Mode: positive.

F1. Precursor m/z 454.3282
- large [> 15 %]: 104.1068 [C5H14NO+]; 184.0733 [C5H15NO4P+]
- small [≤ 15 %]: 86.0962 [C5H12N+]; 124.9997 [C2H6O4P+]; 454.3321 [precursor]
-> Probably LPC O-14:0, C22H48NO6P, as [M+H]+. Eluted at 1031 s.

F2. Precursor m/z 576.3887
- large [> 15 %]: 79.0541 [C6H7+]; 91.0541 [C7H7+]; 93.0697 [C7H9+]; 104.1069 [C5H14NO+]; 192.1231 [C8H18NO4+]; 248.1493 [C11H22NO5+]; 385.2739 [C25H37O3+]
- small [≤ 15 %]: 60.0805 [C3H10N+]; 67.0540 [C5H7+]; 73.0283 [C3H5O2+]; 81.0697 [C6H9+]; 95.0853 [C7H11+]; 105.0697 [C8H9+]; 107.0855 [C8H11+]; 109.1010 [C8H13+]; 117.0698 [C9H9+]; 119.0855 [C9H11+]; 121.1012 [C9H13+]; 129.0697 [C10H9+]; 131.0855 [C10H11+]; 132.1021 [C6H14NO2+]; 133.1011 [C10H13+]; 145.1013 [C11H13+]; 147.1168 [C11H15+]; 159.1168 [C12H15+]; 184.0738; 193.1263; 249.1528; 386.2766; 413.2690 [C26H37O4+]; 488.3730 [C30H50NO4+]
-> Ion formula probably C33H54NO7+. Eluted at 1029 s.

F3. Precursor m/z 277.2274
- large [> 15 %]: 74.0963 [C4H12N+]; 100.0756 [C5H10NO+]; 193.1337 [C11H17N2O+]; 235.1806 [C14H23N2O+]; 277.2274 [precursor]
-> [M+H]+ of C17H28N2O; best candidate, uncertain: 3-[2,6-di(propan-2-yl)phenyl]-1,1-diethylurea, CCN(CC)C(=O)Nc1c(C(C)C)cccc1C(C)C. Eluted at 1016 s.
Structure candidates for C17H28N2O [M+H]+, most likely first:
3-[2,6-di(propan-2-yl)phenyl]-1,1-diethylurea, CCN(CC)C(=O)Nc1c(C(C)C)cccc1C(C)C, p=0.66
other, p=0.34

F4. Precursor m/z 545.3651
- large [> 15 %]: 103.0388 [C4H7O3+]; 184.0736 [C9H12O4+•]; 503.3197 [C24H48NaO9+]; 504.3373
-> Ion C27H54NaO9+, likely [M+Na]+ of C27H54O9; structure open. Class: Organooxygen compounds. This ion alone may not settle the call. Eluted at 1070 s.

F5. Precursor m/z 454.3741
- large [> 15 %]: 89.0596 [C4H9O2+]; 97.1009 [C7H13+]; 111.1167 [C8H15+]; 133.0860 [C6H13O3+]; 239.1490 [C10H23O6+]
- small [≤ 15 %]: 69.0694 [C5H9+]; 83.0855 [C6H11+]; 95.0854 [C7H11+]; 107.0697 [C4H11O3+]; 151.0967 [C6H15O4+]; 156.8519; 177.1111 [C8H17O4+]; 195.1214
-> Tentatively CCCCCCCCCCCOCCOCCOCCOCCOCCOCCO or a related isomer (C23H48O7, [M+NH4]+). Eluted at 1024 s.

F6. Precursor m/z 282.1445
- large [> 15 %]: 208.0718 [C9H10N3O3+]; 236.1031 [C11H14N3O3+]
- small [≤ 15 %]: 190.0612; 218.0925 [C11H12N3O2+]
-> [M+H]+ of C13H19N3O4; best candidate, uncertain: CCOC(=O)C(=CNc1cc(C)nn1C)C(=O)OCC. Eluted at 1036 s.
Structure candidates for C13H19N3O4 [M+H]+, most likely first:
CCOC(=O)C(=CNc1cc(C)nn1C)C(=O)OCC, p=0.52
CCOC(=O)C(=CNc1ccnn1CC)C(=O)OCC, p=0.06
CCOC(=O)Nc1cc(NC(=O)OCC)c(C)nc1C, p=0.05
other, p=0.37

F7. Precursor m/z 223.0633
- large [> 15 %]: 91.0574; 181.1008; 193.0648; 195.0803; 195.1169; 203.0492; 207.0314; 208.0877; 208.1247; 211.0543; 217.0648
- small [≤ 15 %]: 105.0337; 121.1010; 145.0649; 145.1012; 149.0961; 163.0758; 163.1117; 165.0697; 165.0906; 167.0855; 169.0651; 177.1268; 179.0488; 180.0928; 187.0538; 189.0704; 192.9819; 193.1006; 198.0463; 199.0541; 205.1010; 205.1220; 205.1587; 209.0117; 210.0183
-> Formula: undetermined. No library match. Eluted at 1045 s.

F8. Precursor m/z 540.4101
- large [> 15 %]: 57.0333 [C3H5O+]; 59.0489 [C3H7O+]; 81.0695 [C6H9+]; 97.0646 [C6H9O+]; 99.0802 [C6H11O+]; 115.0752 [C6H11O2+]; 117.0909 [C6H13O2+]; 157.1222 [C9H17O2+]
- small [≤ 15 %]: 69.0695 [C5H9+]; 75.0436 [C3H7O2+]; 101.0956 [C6H13O+]; 104.1067; 184.0728
-> Ion C27H58NO9+, likely [M+NH4]+ of C27H54O9; structure open. Eluted at 1068 s.
Structure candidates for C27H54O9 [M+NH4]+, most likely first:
C=CCOCC(C)OCC(C)OCC(C)OCC(C)OCC(C)OCC(C)OCC(C)OCC(C)O (in silico), p=0.19
C=CCOC(C)COC(C)COC(C)COC(C)COC(C)COC(C)COC(C)COC(C)CO (in silico), p=0.03
other, p=0.78

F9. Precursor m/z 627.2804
- large [> 15 %]: 507.2394 [C31H31N4O3+]; 567.2606 [C33H35N4O5+]; 568.2654
- small [≤ 15 %]: 149.0233 [C8H5O3+]; 184.0739; 423.2222 [C20H31N4O6+]; 449.2030 [C21H29N4O7+]; 463.2211 [C27H31N2O5+]; 464.2283; 493.2369; 494.2326 [C32H32NO4+]; 495.2484 [C28H35N2O6+]; 526.2720; 539.2457; 549.2480 [C33H33N4O4+]; 566.2626 [C34H36N3O5+]; 567.1892; 596.2893; 609.2874
-> Ion formula probably C35H39N4O7+. Eluted at 1050 s.

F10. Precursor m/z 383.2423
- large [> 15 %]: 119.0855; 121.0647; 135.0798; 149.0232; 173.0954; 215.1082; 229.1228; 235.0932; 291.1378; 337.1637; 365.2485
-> Ion formula probably C21H35O6+. This scan alone may not settle the call. Eluted at 1071 s.

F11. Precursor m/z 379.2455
- large [> 15 %]: 321.2037 [C17H30NaO4+]; 379.2456 [precursor]
- small [≤ 15 %]: 195.0991 [C9H16NaO3+]; 253.1409 [C12H22NaO4+]; 303.1935 [C17H28NaO3+]; 361.2360 [C20H34NaO4+]
-> Ion C20H36NaO5+, likely [M+Na]+ of C20H36O5; structure open. Eluted at 1020 s.

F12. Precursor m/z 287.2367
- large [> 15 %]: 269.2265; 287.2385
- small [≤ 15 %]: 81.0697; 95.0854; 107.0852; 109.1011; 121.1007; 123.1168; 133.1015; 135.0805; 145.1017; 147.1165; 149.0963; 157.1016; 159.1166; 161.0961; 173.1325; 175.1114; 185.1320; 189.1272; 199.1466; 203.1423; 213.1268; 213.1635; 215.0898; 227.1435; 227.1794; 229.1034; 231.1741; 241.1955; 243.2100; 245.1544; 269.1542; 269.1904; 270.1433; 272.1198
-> Precursor loses H2O to 269.2265, C2H6O to 241.1955, C4H8 to 231.1741. Low-mass fragments fit 173.1325 C13H17+, 159.1166 C12H15+, 157.1016 C12H13+, 149.0963 C10H13O+, 147.1165 C11H15+, 135.0805 C9H11O+, 133.1015 C10H13+, 123.1168 C9H15+, 121.1007 C9H13+, 109.1011 C8H13+, 107.0852 C8H11+, 95.0854 C7H11+, 81.0697 C6H9+. Formula: undetermined. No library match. Eluted at 1044 s.

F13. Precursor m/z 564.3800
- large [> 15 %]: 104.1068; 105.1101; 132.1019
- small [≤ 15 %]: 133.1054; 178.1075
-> Low-mass fragments fit 132.1019 C6H14NO2+, 104.1068 C5H14NO+. Formula: undetermined. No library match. Eluted at 1021 s.

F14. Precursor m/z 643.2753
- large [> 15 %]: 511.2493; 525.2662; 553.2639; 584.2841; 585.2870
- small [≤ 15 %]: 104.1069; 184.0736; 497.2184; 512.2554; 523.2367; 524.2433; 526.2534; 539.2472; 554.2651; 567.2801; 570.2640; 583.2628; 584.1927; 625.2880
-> Ion formula probably C35H39N4O8+. This scan alone may not settle the call. Eluted at 1058 s.

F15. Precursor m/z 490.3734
- large [> 15 %]: 104.1068 [C5H14NO+]; 132.1019 [C6H14NO2+]; 490.3741 [precursor]
- small [≤ 15 %]: 105.1100
-> [M+H]+ of C26H51NO7; probably LDGCC 16:0, CCCCCCCCCCCCCCCC(=O)OCC(O)COC(OCC[N+](C)(C)C)C(=O)[O-] or a near isomer. Eluted at 1066 s.
Structure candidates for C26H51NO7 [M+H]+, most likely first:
LDGCC 16:0, CCCCCCCCCCCCCCCC(=O)OCC(O)COC(OCC[N+](C)(C)C)C(=O)[O-], p=0.84
other, p=0.16

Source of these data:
Source given for the study: environmental samples
Instrument: Q Exactive
Preparation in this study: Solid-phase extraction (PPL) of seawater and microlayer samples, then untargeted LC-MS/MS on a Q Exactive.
Material: total organic matter
Extract: solid-phase extraction (PPL)
Setting: seaspray mesocosm
Project: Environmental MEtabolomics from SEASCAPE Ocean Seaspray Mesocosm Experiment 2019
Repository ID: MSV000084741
